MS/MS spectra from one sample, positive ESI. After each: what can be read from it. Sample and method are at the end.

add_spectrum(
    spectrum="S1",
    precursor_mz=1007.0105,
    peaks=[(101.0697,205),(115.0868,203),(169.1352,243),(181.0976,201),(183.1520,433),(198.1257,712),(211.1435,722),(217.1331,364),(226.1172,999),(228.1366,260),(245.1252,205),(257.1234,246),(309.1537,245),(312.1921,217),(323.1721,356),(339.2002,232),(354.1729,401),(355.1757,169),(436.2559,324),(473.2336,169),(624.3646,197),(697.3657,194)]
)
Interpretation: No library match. No formula scored well. By mass alone: 115.0868 C5H11N2O+. RT 309 s.

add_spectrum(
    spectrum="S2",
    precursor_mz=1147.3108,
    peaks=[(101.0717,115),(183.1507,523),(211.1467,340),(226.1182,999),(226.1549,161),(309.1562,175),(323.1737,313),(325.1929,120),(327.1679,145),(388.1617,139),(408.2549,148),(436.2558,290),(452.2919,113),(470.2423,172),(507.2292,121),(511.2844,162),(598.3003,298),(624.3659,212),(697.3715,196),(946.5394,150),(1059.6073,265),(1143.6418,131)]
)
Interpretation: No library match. No formula scored well. By mass alone: 101.0717 C4H9N2O+. RT 300 s.

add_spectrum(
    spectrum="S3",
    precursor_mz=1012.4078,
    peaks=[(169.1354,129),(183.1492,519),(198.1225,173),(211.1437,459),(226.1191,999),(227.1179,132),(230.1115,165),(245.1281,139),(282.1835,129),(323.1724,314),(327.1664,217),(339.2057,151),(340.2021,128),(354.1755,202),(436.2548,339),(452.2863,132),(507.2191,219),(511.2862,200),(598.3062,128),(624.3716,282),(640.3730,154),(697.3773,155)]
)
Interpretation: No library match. No formula scored well. RT 305 s.

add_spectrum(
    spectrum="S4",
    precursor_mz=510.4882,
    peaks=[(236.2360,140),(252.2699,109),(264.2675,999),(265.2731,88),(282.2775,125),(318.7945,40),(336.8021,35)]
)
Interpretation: Ion formula C32H64NO3+; adduct and structure open. A better scan would help confirm this. RT 612 s.

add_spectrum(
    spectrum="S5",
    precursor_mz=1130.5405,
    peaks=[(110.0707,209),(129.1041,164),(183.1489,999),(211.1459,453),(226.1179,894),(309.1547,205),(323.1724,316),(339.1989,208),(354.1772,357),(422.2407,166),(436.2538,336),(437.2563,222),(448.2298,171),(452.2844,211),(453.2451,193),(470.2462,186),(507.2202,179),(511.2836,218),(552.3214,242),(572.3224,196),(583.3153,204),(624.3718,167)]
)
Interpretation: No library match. No formula scored well. RT 303 s.

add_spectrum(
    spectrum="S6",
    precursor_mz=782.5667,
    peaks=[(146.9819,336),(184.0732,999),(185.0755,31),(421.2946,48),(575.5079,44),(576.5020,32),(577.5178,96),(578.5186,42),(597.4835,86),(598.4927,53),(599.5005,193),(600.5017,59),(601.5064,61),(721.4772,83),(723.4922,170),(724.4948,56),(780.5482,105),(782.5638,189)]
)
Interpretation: Best ion formula, uncertain: C42H82NNaO8P+. Estimated probability 0.64. RT 516 s.
Fragment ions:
  782.5638 = C42H82NNaO8P+ (precursor)
  723.4922 = C39H73NaO8P+ loss of C3H9N
  599.5005 = C37H68NaO4+
  598.4927 = C33H70NNaO4P+
  146.9819 = C2H5NaO4P+

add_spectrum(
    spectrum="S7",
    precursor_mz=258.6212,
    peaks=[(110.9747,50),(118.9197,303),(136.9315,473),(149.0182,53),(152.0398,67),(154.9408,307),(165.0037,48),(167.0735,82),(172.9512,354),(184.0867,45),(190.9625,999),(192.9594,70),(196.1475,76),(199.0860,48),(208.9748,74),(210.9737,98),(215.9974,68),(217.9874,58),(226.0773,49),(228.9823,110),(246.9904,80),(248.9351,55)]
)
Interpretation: Likely inorganic or metal-containing ion. Estimated probability 0.80. RT 370 s.

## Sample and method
Species: Homo sapiens
Acquired on: maXis
Study design: Untargeted LC-MS/MS metabolomics of human breast milk samples from healthy donors, extracted with methanol-water and run in plates alongside solvent blanks. The deposit is a sample collection without an intervention or group comparison.
Sample metadata: extract: methanol-water (4:1); method: positive ESI, C18 RP-UPLC, maXis Impact, 5 uL injection; material: breast milk; clinical group: healthy
